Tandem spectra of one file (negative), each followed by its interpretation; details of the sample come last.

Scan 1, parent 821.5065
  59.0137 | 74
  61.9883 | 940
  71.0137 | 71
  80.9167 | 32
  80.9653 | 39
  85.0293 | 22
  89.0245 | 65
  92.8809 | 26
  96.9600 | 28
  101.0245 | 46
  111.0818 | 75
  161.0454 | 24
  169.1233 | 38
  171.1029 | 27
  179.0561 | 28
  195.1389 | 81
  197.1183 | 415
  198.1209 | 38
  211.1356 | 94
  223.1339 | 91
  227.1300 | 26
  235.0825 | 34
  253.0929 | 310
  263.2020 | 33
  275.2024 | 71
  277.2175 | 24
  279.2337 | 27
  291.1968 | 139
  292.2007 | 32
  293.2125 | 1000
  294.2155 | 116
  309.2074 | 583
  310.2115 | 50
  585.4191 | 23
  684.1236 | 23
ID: Low-mass fragments fit 111.0818 C7H11O-, 89.0245 C3H5O3-, 71.0137 C3H3O2-, 59.0137 C2H3O2-. No formula scored well. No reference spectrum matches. CE 27.5.

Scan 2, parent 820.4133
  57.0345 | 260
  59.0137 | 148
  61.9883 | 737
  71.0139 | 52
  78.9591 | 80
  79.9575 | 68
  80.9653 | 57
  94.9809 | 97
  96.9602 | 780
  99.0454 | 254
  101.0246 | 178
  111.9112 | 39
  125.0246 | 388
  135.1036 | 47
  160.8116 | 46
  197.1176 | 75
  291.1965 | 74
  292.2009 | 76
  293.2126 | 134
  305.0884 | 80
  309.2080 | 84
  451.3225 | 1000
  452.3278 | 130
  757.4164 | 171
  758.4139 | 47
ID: Low-mass fragments fit 125.0246 C6H5O3-, 101.0246 C4H5O3-, 99.0454 C5H7O2-, 71.0139 C3H3O2-, 59.0137 C2H3O2-, 57.0345 C3H5O-. No formula scored well. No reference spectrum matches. CE 27.5.

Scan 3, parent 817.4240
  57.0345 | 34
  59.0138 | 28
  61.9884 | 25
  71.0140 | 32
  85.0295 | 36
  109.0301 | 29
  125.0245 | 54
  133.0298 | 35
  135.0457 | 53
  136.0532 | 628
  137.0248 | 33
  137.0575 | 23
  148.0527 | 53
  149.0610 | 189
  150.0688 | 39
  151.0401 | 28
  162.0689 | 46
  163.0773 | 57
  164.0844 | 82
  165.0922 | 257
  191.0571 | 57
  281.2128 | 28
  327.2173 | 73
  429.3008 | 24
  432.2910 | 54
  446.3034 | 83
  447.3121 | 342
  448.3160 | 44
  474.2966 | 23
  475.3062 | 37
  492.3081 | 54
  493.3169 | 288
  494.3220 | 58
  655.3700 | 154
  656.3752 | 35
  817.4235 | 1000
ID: Likely formula C40H66O17 ([M-H]-, ion C40H65O17-). CE 27.5.
Peak formulas, by exact mass: 817.4235 C40H65O17- precursor; 655.3700 C34H55O12-; 493.3169 C28H45O7-; 475.3062 C28H43O6-; 447.3121 C27H43O5-; 446.3034 C27H42O5-•; 327.2173 C18H31O5-; 281.2128 C17H29O3-; 191.0571 C7H11O6-; 165.0922 C10H13O2-; 164.0844 C10H12O2-•; 163.0773 C10H11O2-; 151.0401 C8H7O3-; 149.0610 C9H9O2-; 137.0248 C7H5O3-; 136.0532 C8H8O2-•; 135.0457 C8H7O2-; 133.0298 C8H5O2-; 125.0245 C6H5O3-; 109.0301 C6H5O2-; 85.0295 C4H5O2-; 71.0140 C3H3O2-; 59.0138 C2H3O2-; 57.0345 C3H5O-

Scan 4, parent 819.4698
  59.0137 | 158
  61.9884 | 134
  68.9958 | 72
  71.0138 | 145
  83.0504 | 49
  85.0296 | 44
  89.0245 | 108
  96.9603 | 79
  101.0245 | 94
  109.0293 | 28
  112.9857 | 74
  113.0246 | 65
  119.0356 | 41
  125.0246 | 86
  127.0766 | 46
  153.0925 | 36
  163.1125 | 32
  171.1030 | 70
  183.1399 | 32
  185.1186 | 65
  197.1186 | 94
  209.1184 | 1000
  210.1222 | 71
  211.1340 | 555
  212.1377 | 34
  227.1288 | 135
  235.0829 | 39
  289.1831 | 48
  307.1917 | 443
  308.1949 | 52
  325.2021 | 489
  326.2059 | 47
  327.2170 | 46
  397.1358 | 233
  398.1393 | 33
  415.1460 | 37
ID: Low-mass fragments fit 171.1030 C9H15O3-, 125.0246 C6H5O3-, 113.0246 C5H5O3-, 101.0245 C4H5O3-, 89.0245 C3H5O3-, 71.0138 C3H3O2-, 59.0137 C2H3O2-. No formula scored well. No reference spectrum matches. CE 27.5.

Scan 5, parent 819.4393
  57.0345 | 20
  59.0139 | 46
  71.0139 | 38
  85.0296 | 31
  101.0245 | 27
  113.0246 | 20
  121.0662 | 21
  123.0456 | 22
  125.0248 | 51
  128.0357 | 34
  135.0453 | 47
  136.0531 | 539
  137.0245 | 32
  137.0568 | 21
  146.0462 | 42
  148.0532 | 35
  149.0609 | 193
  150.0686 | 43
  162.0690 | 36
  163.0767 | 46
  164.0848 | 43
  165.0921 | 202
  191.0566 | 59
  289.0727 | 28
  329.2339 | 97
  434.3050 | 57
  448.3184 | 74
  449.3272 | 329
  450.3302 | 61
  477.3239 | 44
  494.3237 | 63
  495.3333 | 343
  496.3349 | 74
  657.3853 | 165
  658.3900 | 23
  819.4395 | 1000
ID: Tentative composition C40H67O17-. CE 27.5.
Peak formulas, by exact mass: 819.4395 C40H67O17- precursor; 657.3853 C34H57O12-; 495.3333 C28H47O7-; 477.3239 C28H45O6-; 449.3272 C27H45O5-; 434.3050 C26H42O5-•; 329.2339 C18H33O5-; 289.0727 C15H13O6-; 191.0566 C7H11O6-; 165.0921 C10H13O2-; 163.0767 C10H11O2-; 149.0609 C9H9O2-; 137.0245 C7H5O3-; 136.0531 C8H8O2-•; 135.0453 C8H7O2-; 125.0248 C6H5O3-; 123.0456 C7H7O2-; 101.0245 C4H5O3-; 85.0296 C4H5O2-; 71.0139 C3H3O2-; 59.0139 C2H3O2-

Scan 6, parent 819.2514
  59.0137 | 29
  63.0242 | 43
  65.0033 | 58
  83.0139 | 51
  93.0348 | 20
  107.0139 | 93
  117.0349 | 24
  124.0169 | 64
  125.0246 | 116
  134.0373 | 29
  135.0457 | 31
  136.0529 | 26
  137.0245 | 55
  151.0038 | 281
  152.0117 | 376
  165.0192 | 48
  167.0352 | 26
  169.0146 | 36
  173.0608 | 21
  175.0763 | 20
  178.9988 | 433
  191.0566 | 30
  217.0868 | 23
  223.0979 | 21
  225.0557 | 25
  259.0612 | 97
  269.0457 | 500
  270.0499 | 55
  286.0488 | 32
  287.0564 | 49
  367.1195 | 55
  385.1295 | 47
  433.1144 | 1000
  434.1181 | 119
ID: Low-mass fragments fit 125.0246 C6H5O3-, 83.0139 C4H3O2-. No formula scored well. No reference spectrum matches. CE 27.5.

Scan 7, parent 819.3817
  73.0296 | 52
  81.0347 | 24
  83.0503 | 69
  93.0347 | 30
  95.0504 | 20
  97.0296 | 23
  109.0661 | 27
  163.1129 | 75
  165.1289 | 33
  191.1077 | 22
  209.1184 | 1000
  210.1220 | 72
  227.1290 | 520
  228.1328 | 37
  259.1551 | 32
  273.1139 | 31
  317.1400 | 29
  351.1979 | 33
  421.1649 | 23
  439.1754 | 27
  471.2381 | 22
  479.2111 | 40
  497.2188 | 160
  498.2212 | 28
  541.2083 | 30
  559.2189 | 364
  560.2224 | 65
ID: Low-mass fragments fit 163.1129 C11H15O-, 83.0503 C5H7O-, 73.0296 C3H5O2-. No formula scored well. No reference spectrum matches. CE 27.5.

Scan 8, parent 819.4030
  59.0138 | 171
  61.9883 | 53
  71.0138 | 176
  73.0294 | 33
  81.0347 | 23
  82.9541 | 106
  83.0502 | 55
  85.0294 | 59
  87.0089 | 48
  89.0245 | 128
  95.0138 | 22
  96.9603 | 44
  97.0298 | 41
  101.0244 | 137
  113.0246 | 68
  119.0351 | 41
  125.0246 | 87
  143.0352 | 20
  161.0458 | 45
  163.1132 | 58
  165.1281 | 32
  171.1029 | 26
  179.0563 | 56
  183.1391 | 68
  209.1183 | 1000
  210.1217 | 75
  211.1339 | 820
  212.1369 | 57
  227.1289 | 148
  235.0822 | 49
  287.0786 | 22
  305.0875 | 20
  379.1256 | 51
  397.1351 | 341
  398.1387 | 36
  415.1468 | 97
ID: Low-mass fragments fit 163.1132 C11H15O-, 125.0246 C6H5O3-, 113.0246 C5H5O3-, 101.0244 C4H5O3-, 89.0245 C3H5O3-, 85.0294 C4H5O2-, 83.0502 C5H7O-, 71.0138 C3H3O2-, 59.0138 C2H3O2-. No formula scored well. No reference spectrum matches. CE 27.5.

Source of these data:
Source given for the study: Schisandra chinensis
Instrument: Q Exactive
Data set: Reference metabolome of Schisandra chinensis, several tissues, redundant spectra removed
